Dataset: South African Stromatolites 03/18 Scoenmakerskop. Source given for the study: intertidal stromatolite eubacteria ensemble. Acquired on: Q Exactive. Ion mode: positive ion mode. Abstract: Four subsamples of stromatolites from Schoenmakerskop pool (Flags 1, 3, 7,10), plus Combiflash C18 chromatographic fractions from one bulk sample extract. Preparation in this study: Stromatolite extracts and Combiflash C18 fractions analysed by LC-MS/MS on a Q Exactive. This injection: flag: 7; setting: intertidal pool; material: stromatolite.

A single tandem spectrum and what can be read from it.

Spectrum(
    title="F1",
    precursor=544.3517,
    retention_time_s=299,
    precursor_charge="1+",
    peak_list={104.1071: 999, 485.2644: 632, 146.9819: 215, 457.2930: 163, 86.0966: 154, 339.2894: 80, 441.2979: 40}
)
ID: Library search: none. No formula scored well. Low-mass fragments fit 104.1071 C5H14NO+, 86.0966 C5H12N+. Commonly read as 104.1071 (choline), though other structures fit.
